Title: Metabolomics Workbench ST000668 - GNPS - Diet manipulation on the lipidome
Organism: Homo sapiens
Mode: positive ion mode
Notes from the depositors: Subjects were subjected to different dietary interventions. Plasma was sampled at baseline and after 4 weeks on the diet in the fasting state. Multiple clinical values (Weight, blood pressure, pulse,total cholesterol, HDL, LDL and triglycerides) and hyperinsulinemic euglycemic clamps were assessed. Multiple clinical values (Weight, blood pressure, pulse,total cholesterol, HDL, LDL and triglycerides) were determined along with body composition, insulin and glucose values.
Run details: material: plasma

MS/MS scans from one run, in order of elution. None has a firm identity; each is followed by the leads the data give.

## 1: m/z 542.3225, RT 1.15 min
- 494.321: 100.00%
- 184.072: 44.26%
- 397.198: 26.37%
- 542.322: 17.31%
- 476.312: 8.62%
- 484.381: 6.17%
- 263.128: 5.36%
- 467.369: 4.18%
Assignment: Ion formula probably C28H49NO7P+.

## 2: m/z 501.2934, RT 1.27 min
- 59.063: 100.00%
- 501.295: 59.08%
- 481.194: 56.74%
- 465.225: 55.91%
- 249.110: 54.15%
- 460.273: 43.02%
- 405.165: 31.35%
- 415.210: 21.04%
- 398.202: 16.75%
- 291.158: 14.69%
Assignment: Ion formula probably C28H41N2O6+. This ion alone may not settle the call. Some main peaks are unassigned, so the spectrum may be mixed.

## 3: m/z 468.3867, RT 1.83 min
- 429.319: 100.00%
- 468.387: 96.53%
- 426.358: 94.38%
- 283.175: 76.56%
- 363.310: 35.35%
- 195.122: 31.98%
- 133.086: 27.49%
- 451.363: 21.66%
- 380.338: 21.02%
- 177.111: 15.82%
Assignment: Likely formula C24H50O7 ([M+NH4]+, ion C24H54NO7+).

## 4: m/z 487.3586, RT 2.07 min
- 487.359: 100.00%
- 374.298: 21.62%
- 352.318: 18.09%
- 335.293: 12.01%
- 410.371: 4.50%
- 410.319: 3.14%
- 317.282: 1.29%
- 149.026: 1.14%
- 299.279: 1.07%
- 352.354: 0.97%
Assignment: Ion formula probably C25H52NaO7+. This ion alone may not settle the call.

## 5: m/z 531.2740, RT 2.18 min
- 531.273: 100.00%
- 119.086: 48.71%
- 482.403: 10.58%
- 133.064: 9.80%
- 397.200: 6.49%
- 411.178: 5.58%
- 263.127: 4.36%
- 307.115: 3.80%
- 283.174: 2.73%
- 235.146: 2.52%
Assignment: Ion formula probably C33H39O6+. This ion alone may not settle the call.
Peak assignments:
- 531.273: C33H39O6+ precursor
- 411.178: C24H27O6+
- 397.200: C24H29O5+
- 307.115: C16H19O6+
- 263.127: C15H19O4+
- 235.146: C18H19+
- 133.064: C9H9O+
- 119.086: C9H11+

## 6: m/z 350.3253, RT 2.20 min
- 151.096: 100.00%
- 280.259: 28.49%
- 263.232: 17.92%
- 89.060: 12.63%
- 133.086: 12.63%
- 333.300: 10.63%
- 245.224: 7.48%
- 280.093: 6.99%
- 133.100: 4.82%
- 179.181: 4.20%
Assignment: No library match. Formula: undetermined. Mass differences fit NH3 to 333.300. By mass alone: 133.086 C6H13O3+, 89.060 C4H9O2+.

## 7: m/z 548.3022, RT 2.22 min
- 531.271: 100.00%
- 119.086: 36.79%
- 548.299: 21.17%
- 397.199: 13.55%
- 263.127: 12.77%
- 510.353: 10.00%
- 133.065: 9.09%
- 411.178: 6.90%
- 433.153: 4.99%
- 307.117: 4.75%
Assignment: Likely formula C33H38O6 ([M+NH4]+, ion C33H42NO6+).
Peak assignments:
- 548.299: C33H42NO6+ precursor
- 531.271: C33H39O6+
- 411.178: C24H27O6+
- 397.199: C24H29O5+
- 307.117: C16H19O6+
- 263.127: C15H19O4+
- 133.065: C9H9O+
- 119.086: C9H11+

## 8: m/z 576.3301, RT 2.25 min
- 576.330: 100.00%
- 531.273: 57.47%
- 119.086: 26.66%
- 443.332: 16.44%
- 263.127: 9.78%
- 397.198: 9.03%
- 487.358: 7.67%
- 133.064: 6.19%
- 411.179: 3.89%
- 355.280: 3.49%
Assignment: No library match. Formula: undetermined. Mass differences fit C2H7N to 531.273. By mass alone: 119.086 C9H11+.

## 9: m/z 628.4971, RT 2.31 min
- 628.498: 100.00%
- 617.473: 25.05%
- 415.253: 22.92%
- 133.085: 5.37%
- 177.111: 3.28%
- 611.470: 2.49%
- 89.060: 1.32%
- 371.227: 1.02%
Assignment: Likely formula C32H66O10 ([M+NH4]+, ion C32H70NO10+).
Ranked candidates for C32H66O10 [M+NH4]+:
- CCCCCCCCCCCCCCOCCOCCOCCOCCOCCOCCOCCOCCOCCO, p=0.45
- CCCCCCCCCCCCC(C)OCCOCCOCCOCCOCCOCCOCCOCCOCCO (in silico), p=0.03
- none of these, p=0.52
Peak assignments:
- 628.498: C32H70NO10+ precursor
- 611.470: C32H67O10+
- 415.253: C18H39O10+
- 371.227: C16H35O9+
- 177.111: C8H17O4+
- 133.085: C6H13O3+
- 89.060: C4H9O2+

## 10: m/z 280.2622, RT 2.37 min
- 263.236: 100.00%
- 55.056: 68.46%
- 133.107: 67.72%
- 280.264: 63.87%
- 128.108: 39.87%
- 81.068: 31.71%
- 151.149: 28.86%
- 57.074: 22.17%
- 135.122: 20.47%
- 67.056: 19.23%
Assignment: The ion is C18H34NO+. Possibly formed in the source.

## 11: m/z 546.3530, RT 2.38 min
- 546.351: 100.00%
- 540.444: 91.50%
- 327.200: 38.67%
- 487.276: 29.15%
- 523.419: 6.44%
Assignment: Likely formula C26H54NO7P ([M+Na]+, ion C26H54NNaO7P+).

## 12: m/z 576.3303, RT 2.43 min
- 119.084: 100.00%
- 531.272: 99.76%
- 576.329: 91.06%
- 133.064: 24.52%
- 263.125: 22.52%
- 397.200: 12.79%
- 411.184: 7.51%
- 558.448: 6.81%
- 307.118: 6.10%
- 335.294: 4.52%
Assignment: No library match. Formula: undetermined. Mass differences fit C2H7N to 531.272. By mass alone: 119.084 C9H11+.

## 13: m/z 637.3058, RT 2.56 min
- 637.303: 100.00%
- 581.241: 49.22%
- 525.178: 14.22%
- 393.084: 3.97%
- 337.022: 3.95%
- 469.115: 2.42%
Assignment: Ion formula probably C33H51O8P2+. This ion alone may not settle the call.
Peak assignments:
- 637.303: C33H51O8P2+ precursor
- 581.241: C29H43O8P2+
- 525.178: C25H35O8P2+
- 469.115: C21H27O8P2+
- 393.084: C15H23O8P2+
- 337.022: C11H15O8P2+

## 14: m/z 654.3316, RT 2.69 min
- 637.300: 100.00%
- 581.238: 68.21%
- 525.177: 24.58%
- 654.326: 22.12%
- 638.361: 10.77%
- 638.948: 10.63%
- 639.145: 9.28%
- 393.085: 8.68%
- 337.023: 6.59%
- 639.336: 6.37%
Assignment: Tentatively CC(C)(C)c1ccc(OP2(=O)OCC3(CO2)COP(=O)(Oc2ccc(C(C)(C)C)cc2C(C)(C)C)OC3)c(C(C)(C)C)c1 (C33H50O8P2, [M+NH4]+).
Ranked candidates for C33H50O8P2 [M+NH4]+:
- CC(C)(C)c1ccc(OP2(=O)OCC3(CO2)COP(=O)(Oc2ccc(C(C)(C)C)cc2C(C)(C)C)OC3)c(C(C)(C)C)c1, p=0.62
- none of these, p=0.38
Peak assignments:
- 654.326: C33H54NO8P2+ precursor
- 637.300: C33H51O8P2+
- 581.238: C29H43O8P2+
- 525.177: C25H35O8P2+
- 393.085: C15H23O8P2+
- 337.023: C11H15O8P2+

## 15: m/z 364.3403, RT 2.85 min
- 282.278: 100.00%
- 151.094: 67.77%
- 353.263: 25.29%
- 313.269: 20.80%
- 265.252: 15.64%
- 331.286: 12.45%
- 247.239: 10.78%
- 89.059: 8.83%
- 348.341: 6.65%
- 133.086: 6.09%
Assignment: The ion is C20H46NO4+. This scan alone may not settle the call. Some main peaks are unassigned, so the spectrum may be mixed.

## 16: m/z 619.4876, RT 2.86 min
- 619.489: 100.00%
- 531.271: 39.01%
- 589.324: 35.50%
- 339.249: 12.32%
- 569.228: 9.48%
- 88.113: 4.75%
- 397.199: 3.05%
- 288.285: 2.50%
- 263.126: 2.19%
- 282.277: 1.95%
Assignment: Ion formula probably C36H68NaO6+. This ion alone may not settle the call.

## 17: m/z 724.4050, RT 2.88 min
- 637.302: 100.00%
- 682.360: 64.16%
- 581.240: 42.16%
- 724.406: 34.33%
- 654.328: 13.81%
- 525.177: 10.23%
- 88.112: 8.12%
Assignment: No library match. Tentative formulas, best first: C41H58NO10+ 0.25. Mass differences fit C3H6 to 682.360. By mass alone: 88.112 C5H14N+.

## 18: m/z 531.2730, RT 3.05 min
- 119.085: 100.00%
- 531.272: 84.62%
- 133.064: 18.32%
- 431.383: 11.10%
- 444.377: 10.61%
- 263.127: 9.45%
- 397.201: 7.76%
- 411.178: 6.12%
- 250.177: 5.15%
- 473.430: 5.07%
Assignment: Ion formula probably C33H39O6+. This ion alone may not settle the call.
Peak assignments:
- 531.272: C33H39O6+ precursor
- 411.178: C24H27O6+
- 397.201: C24H29O5+
- 263.127: C15H19O4+
- 133.064: C9H9O+
- 119.085: C9H11+

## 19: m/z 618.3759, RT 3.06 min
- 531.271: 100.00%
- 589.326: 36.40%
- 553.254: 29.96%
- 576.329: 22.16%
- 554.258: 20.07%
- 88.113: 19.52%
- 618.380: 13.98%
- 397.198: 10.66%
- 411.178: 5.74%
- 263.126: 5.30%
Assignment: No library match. Formula: undetermined. Mass differences fit C3H6 to 576.329. By mass alone: 88.113 C5H14N+.

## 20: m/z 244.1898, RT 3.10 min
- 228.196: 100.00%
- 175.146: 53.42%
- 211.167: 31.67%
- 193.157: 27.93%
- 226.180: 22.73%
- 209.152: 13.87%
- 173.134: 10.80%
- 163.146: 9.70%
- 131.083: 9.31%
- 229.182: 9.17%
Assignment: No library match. Formula: undetermined. Mass differences fit H2O to 226.180, H2O + NH3 to 209.152.

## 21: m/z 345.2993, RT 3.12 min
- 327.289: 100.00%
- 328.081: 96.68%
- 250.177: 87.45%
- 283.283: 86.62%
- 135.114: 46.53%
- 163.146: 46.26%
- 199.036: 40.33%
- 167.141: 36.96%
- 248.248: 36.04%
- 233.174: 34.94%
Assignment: The ion is C20H41O4+. Some main peaks are unassigned, so the spectrum may be mixed.

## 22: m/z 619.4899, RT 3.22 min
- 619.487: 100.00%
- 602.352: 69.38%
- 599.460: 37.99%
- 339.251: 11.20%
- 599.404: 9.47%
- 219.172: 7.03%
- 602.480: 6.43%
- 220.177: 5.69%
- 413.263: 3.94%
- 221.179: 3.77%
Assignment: Ion formula probably C36H68NaO6+. This ion alone may not settle the call.

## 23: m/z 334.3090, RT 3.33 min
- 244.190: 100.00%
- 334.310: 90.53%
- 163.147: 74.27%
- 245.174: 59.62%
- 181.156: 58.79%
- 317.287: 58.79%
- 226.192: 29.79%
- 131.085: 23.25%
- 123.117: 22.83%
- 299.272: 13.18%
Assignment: Ion formula probably C22H40NO+.

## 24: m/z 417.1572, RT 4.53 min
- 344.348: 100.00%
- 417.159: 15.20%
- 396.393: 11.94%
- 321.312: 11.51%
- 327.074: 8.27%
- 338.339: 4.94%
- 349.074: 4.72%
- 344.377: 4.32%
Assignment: Ion formula probably C19H31O6P2+. This scan alone may not settle the call. Some main peaks are unassigned, so the spectrum may be mixed.

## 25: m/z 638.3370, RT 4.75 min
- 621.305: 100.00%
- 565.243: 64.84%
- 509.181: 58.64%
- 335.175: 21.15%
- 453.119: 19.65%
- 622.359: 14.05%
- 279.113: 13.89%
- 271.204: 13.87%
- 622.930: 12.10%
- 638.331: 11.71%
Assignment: Ion formula probably C33H54NO7P2+.

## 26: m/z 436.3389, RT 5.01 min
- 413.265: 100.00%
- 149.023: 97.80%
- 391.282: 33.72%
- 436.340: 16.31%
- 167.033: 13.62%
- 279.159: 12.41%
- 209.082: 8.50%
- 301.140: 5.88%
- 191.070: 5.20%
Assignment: Likely formula C26H42O4 ([M+NH4]+, ion C26H46NO4+). This scan alone may not settle the call.
Peak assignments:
- 436.340: C26H46NO4+ precursor
- 391.282: C24H39O4+
- 279.159: C16H23O4+
- 191.070: C11H11O3+
- 167.033: C8H7O4+
- 149.023: C8H5O3+

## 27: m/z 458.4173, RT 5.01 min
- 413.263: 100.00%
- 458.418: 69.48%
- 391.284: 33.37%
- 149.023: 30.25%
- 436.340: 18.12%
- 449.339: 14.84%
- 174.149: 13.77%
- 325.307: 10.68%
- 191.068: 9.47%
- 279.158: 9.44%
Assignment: The ion is C27H56NO4+. This scan alone may not settle the call. Some main peaks are unassigned, so the spectrum may be mixed.

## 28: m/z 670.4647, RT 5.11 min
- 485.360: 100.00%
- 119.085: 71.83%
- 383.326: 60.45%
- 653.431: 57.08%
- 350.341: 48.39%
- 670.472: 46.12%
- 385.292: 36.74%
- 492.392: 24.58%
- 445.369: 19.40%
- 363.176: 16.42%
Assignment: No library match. Formula: undetermined. By mass alone: 119.085 C9H11+.

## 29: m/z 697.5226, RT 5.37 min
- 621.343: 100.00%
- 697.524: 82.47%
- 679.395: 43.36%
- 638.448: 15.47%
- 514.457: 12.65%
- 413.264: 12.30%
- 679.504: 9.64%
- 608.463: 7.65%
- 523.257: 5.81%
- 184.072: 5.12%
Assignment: The ion is C37H75N2NaO6P+. This scan alone may not settle the call. Some main peaks are unassigned, so the spectrum may be mixed.

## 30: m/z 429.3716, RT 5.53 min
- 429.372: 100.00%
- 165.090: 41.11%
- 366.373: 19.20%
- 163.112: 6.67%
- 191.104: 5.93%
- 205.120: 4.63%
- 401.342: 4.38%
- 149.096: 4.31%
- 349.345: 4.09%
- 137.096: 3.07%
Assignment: The ion is C29H49O2+. This scan alone may not settle the call.
Ranked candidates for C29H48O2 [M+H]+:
- Cc1c(C)c2c(c(C)c1O)CCC(C)(C=CCC(C)CCCC(C)CCCC(C)C)O2, p=0.23
- none of these, p=0.77
Peak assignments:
- 429.372: C29H49O2+ precursor
- 401.342: C27H45O2+
- 349.345: C24H45O+
- 165.090: C10H13O2+
- 163.112: C11H15O+
- 149.096: C10H13O+
- 137.096: C9H13O+
